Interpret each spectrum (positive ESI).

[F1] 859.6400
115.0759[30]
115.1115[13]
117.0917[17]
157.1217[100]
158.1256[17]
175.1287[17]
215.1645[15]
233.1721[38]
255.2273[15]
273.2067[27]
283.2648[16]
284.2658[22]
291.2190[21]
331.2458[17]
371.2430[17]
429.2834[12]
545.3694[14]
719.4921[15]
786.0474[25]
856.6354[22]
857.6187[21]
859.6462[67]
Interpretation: By mass alone: 117.0917 C6H13O2+, 115.0759 C6H11O2+. No confident formula. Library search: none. Retention time: 570 s.

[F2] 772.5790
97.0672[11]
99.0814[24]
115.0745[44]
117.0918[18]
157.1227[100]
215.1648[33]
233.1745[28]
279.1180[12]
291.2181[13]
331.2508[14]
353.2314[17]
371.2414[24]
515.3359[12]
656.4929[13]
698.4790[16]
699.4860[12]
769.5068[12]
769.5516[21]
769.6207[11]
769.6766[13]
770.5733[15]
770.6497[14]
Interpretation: By mass alone: 157.1227 C9H17O2+, 117.0918 C6H13O2+, 99.0814 C6H11O+. No confident formula. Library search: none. Retention time: 538 s.

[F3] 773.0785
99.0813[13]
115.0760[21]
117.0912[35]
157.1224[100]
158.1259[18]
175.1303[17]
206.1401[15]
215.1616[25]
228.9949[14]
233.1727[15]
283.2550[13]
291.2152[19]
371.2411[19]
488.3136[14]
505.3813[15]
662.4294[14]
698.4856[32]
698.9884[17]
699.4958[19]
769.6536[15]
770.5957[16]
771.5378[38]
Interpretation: By mass alone: 115.0760 C6H11O2+, 99.0813 C6H11O+. No confident formula. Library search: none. Retention time: 541 s.

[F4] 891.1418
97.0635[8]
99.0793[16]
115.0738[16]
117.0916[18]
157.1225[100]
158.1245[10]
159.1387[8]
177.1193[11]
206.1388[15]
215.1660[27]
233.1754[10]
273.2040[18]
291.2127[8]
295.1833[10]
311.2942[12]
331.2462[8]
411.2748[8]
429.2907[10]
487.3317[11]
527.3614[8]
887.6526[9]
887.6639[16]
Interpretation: By mass alone: 159.1387 C9H19O2+, 117.0916 C6H13O2+. No confident formula. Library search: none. Retention time: 578 s.

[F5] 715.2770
117.0287[9]
137.0588[31] C8H9O2+
138.0660[6]
145.0277[34] C9H5O2+
145.1000[5]
151.0780[9]
165.0926[4]
171.0815[6] C12H11O+
175.0766[6]
177.0543[100] C10H9O3+
178.0572[26]
189.0910[12] C12H13O2+
190.0942[5]
191.1059[5] C12H15O2+
203.1053[11]
247.0627[8]
281.1478[5]
311.0878[5]
351.1836[5]
599.2568[5]
712.4452[5]
713.3885[6]
Interpretation: Tentative composition C40H43O12+. A better scan would help confirm this. Retention time: 314 s.
Ranked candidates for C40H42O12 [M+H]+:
COc1cc(C=CC(=O)OCC(Cc2ccc(O)c(OC)c2)C(COC(=O)C=Cc2ccc(O)c(OC)c2)Cc2ccc(O)c(OC)c2)ccc1O: 0.24
COc1ccc(C=CC(=O)OCC(Cc2ccc(O)c(OC)c2)C(COC(=O)C=Cc2ccc(O)c(OC)c2)Cc2ccc(O)c(OC)c2)cc1O: 0.15
not listed: 0.61

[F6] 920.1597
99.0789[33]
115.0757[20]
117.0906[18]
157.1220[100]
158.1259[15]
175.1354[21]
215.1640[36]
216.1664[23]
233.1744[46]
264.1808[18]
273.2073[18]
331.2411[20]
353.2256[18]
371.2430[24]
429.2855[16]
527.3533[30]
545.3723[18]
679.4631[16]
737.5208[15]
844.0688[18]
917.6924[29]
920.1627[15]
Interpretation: By mass alone: 115.0757 C6H11O2+. No confident formula. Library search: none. Retention time: 590 s.

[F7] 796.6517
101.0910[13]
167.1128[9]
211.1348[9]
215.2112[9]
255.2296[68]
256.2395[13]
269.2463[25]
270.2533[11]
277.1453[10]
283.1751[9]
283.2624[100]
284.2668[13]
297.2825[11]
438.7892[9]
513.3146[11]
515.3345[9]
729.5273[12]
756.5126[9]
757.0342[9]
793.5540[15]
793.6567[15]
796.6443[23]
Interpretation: No confident formula. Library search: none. Retention time: 562 s.

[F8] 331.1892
77.0373[4]
81.0848[4]
105.0328[59] C7H5O+
106.0350[6]
109.1043[5]
133.0963[4]
139.1109[4] C9H15O+
149.0594[100] C9H9O2+
149.8521[6]
150.0623[13]
165.0942[4]
182.0941[5]
219.1354[4] C12H20NaO2+
289.1410[4] C15H22NaO4+ (C3H6 lost)
314.1526[5]
331.1922[4]
Interpretation: [M+Na]+ of C18H28O4; best candidate, uncertain: 2-(2-heptoxyethoxy)ethyl benzoate, CCCCCCCOCCOCCOC(=O)c1ccccc1. Retention time: 322 s.
Ranked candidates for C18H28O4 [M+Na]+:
2-(2-heptoxyethoxy)ethyl benzoate, CCCCCCCOCCOCCOC(=O)c1ccccc1: 0.55
not listed: 0.45

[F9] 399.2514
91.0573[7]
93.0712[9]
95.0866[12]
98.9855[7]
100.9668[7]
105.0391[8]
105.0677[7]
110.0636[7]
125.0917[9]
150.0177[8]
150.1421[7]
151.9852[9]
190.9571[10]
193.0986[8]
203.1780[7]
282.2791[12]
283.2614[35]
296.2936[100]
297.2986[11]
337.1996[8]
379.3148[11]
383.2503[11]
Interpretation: Tentative composition C18H40O7P+. A better scan would help confirm this. Retention time: 365 s.

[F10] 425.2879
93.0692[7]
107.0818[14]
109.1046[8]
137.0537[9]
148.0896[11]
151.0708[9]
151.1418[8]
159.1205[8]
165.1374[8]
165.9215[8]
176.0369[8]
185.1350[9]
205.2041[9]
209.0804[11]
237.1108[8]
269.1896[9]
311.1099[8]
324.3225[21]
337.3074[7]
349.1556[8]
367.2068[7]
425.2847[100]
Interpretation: By mass alone: 93.0692 C7H9+. No confident formula. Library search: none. Retention time: 438 s.

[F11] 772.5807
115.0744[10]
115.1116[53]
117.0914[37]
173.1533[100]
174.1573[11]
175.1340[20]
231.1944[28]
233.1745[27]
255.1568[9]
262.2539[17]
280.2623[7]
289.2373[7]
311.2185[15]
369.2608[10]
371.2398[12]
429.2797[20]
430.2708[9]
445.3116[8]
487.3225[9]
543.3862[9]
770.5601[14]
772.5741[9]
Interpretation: By mass alone: 117.0914 C6H13O2+. No confident formula. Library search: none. Retention time: 568 s.

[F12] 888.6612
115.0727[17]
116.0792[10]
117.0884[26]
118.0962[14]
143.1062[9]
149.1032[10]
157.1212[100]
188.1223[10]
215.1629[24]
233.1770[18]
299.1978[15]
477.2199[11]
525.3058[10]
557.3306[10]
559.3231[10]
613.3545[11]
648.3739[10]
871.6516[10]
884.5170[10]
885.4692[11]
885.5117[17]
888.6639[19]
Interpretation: No confident formula. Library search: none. Retention time: 428 s.

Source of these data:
Species: Homo sapiens
Instrument: maXis
Sample: side: Left; extract: methanol 100%; material: hand skin swab; treatment: immunosuppressant therapy after organ transplant; time: lab visit; clinical group: transplant recipients, chronic illness; method: reverse phase C18, ESI positive, maXis Impact HD
Dataset: ImmunosuppressantStudy Skin mzXML PUBLIC
